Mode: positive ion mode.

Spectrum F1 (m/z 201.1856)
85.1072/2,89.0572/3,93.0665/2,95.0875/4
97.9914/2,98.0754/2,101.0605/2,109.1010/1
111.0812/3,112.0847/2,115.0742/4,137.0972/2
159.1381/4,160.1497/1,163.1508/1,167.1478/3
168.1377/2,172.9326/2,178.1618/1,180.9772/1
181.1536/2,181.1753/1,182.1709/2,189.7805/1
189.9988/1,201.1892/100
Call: Neutral losses: C3H6 to 159.1381. Small ions: 101.0605 C5H9O2+. Formula: undetermined. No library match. tR 373 s.

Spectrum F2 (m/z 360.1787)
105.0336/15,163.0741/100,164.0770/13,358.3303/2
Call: Tentatively Di(propylene glycol) dibenzoate, CC(COCC(C)OC(=O)c1ccccc1)OC(=O)c1ccccc1 (C20H22O5, [M+NH4]+). Likely class: Benzene and substituted derivatives. Confidence 0.63. tR 370 s.
Ranked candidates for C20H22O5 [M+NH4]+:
  Di(propylene glycol) dibenzoate, CC(COCC(C)OC(=O)c1ccccc1)OC(=O)c1ccccc1, p=0.63
  2-(2-benzoyloxypropoxy)propyl benzoate, CC(COC(=O)c1ccccc1)OCC(C)OC(=O)c1ccccc1, p=0.14
  2-(1-benzoyloxypropan-2-yloxy)propyl benzoate, CC(COC(=O)c1ccccc1)OC(C)COC(=O)c1ccccc1, p=0.06
  3-(3-benzoyloxypropoxy)propyl benzoate, O=C(OCCCOCCCOC(=O)c1ccccc1)c1ccccc1, p=0.04
  not listed, p=0.13
Annotated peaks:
  105.0336: C7H5O+
  163.0741: C10H11O2+

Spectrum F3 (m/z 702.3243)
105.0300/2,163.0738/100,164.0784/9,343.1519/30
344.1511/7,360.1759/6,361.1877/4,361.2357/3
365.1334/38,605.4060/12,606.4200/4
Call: [2M+NH4]+ of C20H22O5; a weak lead is Di(propylene glycol) dibenzoate, CC(COCC(C)OC(=O)c1ccccc1)OC(=O)c1ccccc1 or something close to it. Another ion of the same compound would help confirm this. Confidence 0.66. tR 371 s.
Annotated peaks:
  163.0738: C10H11O2+
  343.1519: C20H23O5+
  344.1511: C19H22NO5+
  360.1759: C27H22N+
  365.1334: C29H17+

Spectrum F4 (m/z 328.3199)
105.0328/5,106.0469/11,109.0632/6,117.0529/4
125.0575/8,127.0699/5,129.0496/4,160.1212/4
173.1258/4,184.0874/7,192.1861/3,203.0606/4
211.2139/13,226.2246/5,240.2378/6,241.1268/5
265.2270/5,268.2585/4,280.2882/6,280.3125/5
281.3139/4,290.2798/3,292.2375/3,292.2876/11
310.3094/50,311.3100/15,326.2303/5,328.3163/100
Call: Neutral losses: H2O to 310.3094. Ranked ion formulas (unconfirmed): C20H42NO2+ (score 0.42, explains 21%). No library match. tR 371 s.

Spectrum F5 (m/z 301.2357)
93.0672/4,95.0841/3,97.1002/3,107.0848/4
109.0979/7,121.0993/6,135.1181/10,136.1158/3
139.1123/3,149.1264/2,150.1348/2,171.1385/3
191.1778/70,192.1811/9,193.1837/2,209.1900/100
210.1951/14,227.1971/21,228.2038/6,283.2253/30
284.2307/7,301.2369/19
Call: Tentatively the lipid MG 14:1 (C17H32O4, [M+H]+). Confidence 0.50. tR 366 s.
Annotated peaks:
  107.0848: C8H11+
  191.1778: C14H23+
  209.1900: C14H25O+ (C3H8O3 lost)
  283.2253: C17H31O3+ (H2O lost)
  301.2369: C17H33O4+ precursor

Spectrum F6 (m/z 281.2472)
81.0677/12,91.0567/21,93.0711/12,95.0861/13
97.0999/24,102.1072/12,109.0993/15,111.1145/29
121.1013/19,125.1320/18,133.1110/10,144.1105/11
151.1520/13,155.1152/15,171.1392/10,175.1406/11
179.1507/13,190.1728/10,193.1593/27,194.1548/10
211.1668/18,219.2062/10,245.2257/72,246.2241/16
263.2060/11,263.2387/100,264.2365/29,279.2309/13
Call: Composition C18H33O2+; not identified further. tR 375 s.

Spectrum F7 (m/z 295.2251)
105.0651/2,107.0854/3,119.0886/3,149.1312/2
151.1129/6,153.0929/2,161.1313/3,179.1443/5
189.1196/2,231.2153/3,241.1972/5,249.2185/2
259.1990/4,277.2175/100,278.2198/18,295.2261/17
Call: Composition C18H31O3+; not identified further. Confidence 1.00. tR 368 s.
Annotated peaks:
  277.2175: C18H29O2+ (H2O lost)
  295.2261: C18H31O3+ precursor

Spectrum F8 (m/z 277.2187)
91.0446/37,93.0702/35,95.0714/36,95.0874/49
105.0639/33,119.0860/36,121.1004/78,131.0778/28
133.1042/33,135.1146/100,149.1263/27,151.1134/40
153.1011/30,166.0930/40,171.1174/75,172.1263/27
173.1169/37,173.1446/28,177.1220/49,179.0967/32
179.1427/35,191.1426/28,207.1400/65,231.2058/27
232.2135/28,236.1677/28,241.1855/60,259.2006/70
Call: Small ions: 119.0860 C9H11+, 93.0702 C7H9+. Formula: undetermined. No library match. tR 373 s.

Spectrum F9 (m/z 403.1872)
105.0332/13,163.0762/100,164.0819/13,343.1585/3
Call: Tentative composition C21H27N2O6+. Confidence 0.73. tR 368 s.
Annotated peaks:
  105.0332: C7H5O+
  163.0762: C10H11O2+

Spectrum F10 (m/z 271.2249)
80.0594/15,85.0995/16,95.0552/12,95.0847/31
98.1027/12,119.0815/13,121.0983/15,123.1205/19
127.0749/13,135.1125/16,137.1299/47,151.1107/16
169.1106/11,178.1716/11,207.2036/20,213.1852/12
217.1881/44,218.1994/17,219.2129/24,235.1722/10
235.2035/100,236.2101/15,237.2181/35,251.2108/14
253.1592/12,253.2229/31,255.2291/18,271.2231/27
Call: Tentative composition C16H31O3+. Some main peaks are unassigned, so the spectrum may be mixed. tR 372 s.

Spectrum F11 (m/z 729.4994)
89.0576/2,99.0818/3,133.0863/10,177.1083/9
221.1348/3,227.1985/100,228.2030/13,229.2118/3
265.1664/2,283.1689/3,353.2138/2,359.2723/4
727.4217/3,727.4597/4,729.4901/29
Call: Tentative composition C36H73O14+. Another ion of the same compound would help confirm this. Confidence 0.74. tR 378 s.
Annotated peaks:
  133.0863: C6H13O3+
  227.1985: C14H27O2+
  359.2723: C27H35+
  729.4901: C36H73O14+ precursor

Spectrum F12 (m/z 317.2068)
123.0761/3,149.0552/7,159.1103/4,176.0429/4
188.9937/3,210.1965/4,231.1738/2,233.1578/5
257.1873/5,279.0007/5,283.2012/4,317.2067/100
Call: Tentative composition C18H30NaO3+. A better scan would help confirm this. tR 370 s.

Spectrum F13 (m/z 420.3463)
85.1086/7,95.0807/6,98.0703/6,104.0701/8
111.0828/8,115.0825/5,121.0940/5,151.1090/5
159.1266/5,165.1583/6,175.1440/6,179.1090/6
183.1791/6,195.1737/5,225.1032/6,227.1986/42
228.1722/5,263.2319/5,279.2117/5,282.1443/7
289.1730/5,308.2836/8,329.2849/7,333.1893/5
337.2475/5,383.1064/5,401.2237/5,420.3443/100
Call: Tentative composition C26H46NO3+. tR 376 s.

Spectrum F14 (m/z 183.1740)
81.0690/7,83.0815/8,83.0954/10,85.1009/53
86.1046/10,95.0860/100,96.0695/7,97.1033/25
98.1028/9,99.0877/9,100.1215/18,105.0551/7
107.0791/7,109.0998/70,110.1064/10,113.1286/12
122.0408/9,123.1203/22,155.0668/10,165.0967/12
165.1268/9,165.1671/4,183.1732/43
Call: C12H23O+; most likely C12H24O2 as [M+H-H2O]+. No structure assigned. A better scan would help confirm this. Confidence 0.79. tR 378 s.
Ranked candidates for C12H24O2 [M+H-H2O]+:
  Dodecanoic acid, CCCCCCCCCCCC(=O)O, p=0.23
  not listed, p=0.77
Annotated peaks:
  81.0690: C6H9+
  85.1009: C6H13+ (C6H10O lost)
  95.0860: C7H11+ (C5H12O lost)
  109.0998: C8H13+ (C4H10O lost)
  183.1732: C12H23O+ precursor

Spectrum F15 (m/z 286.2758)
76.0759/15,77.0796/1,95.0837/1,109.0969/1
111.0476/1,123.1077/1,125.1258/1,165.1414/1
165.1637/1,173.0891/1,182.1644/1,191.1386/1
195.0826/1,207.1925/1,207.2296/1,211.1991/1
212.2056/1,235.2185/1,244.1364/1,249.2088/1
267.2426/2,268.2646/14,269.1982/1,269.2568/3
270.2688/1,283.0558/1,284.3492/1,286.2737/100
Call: C17H36NO2+; most likely C17H35NO2 as [M+H]+. No structure assigned. A better scan would help confirm this. Confidence 0.90. tR 375 s.
Ranked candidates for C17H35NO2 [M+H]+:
  N-(2-hydroxypropyl)tetradecanamide, CCCCCCCCCCCCCC(=O)NCC(C)O, p=0.34
  not listed, p=0.66
Annotated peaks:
  76.0759: C3H10NO+
  268.2646: C17H34NO+ (H2O lost)
  286.2737: C17H36NO2+ precursor

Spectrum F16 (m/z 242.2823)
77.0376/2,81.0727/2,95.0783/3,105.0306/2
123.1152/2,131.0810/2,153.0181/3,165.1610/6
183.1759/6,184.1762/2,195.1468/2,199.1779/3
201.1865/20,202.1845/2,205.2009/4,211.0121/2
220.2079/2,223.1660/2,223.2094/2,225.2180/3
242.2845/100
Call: Tentative composition C16H36N+. A better scan would help confirm this. tR 371 s.

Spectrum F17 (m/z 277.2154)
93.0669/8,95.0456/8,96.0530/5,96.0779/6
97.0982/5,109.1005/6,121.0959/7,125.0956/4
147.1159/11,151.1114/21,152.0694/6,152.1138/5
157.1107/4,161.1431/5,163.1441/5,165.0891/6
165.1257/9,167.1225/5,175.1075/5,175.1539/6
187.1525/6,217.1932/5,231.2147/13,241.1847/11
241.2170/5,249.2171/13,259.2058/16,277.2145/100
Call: Composition C18H29O2+; not identified further. tR 370 s.

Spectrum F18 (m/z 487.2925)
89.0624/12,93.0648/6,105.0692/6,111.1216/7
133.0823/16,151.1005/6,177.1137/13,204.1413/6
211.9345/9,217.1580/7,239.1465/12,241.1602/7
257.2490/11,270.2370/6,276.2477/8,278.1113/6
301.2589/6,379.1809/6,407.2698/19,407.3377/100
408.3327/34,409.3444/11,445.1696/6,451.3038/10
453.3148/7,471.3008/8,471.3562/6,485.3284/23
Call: Tentative composition C30H44ClO3+. A better scan would help confirm this. Some main peaks are unassigned, so the spectrum may be mixed. tR 366 s.

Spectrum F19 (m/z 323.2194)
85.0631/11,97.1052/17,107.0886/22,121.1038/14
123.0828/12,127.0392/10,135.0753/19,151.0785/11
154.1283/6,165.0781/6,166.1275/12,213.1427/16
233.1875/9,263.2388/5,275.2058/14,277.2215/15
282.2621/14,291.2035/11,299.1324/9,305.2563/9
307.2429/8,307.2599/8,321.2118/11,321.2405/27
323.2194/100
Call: Tentative composition C19H31O4+. A better scan would help confirm this. Some main peaks are unassigned, so the spectrum may be mixed. tR 367 s.

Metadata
Sample origin: Homo sapiens
Mass spectrometer: maXis
Preparation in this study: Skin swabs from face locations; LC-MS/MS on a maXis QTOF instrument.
Treatment: Colgate facial cleanser
Material: facial skin swab
Time: day 1, 8 hours after first use
Dataset: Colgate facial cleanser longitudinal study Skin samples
